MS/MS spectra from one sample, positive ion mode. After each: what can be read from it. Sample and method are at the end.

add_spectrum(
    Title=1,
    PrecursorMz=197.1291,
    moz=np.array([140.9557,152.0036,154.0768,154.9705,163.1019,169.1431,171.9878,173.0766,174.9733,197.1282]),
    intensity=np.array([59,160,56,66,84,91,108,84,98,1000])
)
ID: Tentative composition C10H17N2O2+. A better scan would help confirm this. Retention 5.4 min.

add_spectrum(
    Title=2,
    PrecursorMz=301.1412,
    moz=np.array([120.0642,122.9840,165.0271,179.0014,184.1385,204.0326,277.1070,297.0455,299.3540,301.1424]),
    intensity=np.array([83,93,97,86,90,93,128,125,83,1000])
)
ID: Tentative composition C16H22NaO4+. A better scan would help confirm this. Retention 5.1 min.

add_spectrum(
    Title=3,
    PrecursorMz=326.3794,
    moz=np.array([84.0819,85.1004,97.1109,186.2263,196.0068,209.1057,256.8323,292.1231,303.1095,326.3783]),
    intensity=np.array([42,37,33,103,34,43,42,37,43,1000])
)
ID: Tentative composition C22H48N+. A better scan would help confirm this. Retention 5.2 min.

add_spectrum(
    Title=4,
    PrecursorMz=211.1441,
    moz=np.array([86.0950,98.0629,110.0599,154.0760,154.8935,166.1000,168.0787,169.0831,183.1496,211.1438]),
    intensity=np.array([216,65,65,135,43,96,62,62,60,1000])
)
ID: Likely formula C11H18N2O2 ([M+H]+, ion C11H19N2O2+). Retention 6.5 min.

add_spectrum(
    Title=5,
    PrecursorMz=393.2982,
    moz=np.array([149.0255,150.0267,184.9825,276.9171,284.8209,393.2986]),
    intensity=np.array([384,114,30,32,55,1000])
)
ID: Tentative composition C22H42NaO4+. A better scan would help confirm this. Retention 7.6 min.

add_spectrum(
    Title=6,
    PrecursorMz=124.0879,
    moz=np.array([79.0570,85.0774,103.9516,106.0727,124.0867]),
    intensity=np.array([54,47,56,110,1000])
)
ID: Tentative composition C6H10N3+. A better scan would help confirm this. Retention 7.1 min.

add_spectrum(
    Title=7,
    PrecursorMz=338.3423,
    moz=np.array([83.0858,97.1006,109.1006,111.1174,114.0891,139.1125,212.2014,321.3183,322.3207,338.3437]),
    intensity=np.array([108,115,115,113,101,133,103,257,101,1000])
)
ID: Composition C22H44NO+; not identified further. A better scan would help confirm this. Retention 7.8 min.

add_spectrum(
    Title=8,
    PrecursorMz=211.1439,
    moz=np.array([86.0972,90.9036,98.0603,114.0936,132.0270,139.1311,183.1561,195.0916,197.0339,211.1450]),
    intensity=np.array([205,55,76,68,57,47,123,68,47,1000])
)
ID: Likely formula C11H18N2O2 ([M+H]+, ion C11H19N2O2+). Retention 5.6 min.

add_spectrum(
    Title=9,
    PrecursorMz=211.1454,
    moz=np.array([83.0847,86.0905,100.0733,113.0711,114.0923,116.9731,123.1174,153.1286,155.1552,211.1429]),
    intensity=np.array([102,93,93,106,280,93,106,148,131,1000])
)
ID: Composition C11H19N2O2+; not identified further. A better scan would help confirm this. Retention 7.6 min.

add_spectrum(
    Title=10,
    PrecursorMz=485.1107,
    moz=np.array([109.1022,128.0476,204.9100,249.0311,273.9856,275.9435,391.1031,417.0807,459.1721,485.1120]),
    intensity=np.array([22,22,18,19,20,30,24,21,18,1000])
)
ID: Tentative composition C23H21F3N2NaO3S+. This ion alone may not settle the call. Retention 5.9 min.

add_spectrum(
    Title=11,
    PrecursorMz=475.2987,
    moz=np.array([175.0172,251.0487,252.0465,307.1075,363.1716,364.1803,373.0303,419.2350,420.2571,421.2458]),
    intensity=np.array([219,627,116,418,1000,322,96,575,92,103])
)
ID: Likely formula C28H43O4P ([M+H]+, ion C28H44O4P+). A better scan would help confirm this. Retention 6.5 min.
Structure candidates for C28H43O4P [M+H]+, most likely first: CC(C)(C)CC(C)(C)c1ccc(OP(=O)(O)Oc2ccc(C(C)(C)CC(C)(C)C)cc2)cc1 0.13; bis(2,4-ditert-butylphenyl) hydrogen phosphate, CC(C)(C)c1ccc(OP(=O)(O)Oc2ccc(C(C)(C)C)cc2C(C)(C)C)c(C(C)(C)C)c1 0.05; bis(4-octylphenyl) hydrogen phosphate, CCCCCCCCc1ccc(OP(=O)(O)Oc2ccc(CCCCCCCC)cc2)cc1 0.03; other 0.79
Peak assignments: 421.2458 C24H38O4P+; 419.2350 C24H36O4P+; 364.1803 C20H29O4P+•; 363.1716 C20H28O4P+; 307.1075 C16H20O4P+

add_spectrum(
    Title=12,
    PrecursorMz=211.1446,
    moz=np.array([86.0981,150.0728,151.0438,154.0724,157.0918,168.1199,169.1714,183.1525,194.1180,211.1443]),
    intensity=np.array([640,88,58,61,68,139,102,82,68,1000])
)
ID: Tentative composition C11H19N2O2+. Retention 7.0 min.

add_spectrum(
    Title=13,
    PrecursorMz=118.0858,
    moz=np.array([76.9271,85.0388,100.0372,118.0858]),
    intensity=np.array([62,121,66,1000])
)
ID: Tentative composition C5H12NO2+. Retention 5.7 min.

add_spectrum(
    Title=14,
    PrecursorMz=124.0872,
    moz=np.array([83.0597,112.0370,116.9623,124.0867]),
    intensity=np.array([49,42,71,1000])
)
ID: Composition C6H10N3+; not identified further. A better scan would help confirm this. Retention 6.4 min.

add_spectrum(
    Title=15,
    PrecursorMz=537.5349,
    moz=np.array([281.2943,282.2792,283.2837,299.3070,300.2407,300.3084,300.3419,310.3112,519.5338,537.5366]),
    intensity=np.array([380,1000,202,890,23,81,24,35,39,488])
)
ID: [M+H]+ of C34H68N2O2; a weak lead is N-[2-(hexadecanoylamino)ethyl]hexadecanamide, CCCCCCCCCCCCCCCC(=O)NCCNC(=O)CCCCCCCCCCCCCCC or something close to it. Retention 7.4 min.
Structure candidates for C34H68N2O2 [M+H]+, most likely first: N-[2-(hexadecanoylamino)ethyl]hexadecanamide, CCCCCCCCCCCCCCCC(=O)NCCNC(=O)CCCCCCCCCCCCCCC 0.66; other 0.34
Peak assignments: 537.5366 C34H69N2O2+ precursor; 299.3070 C18H39N2O+; 282.2792 C18H36NO+; 281.2943 C18H37N2+

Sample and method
Instrument: maXis
Sample: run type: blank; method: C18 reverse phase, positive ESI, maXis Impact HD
Data set: HMP cultures full set
Tags: bacteria, cultures, gut
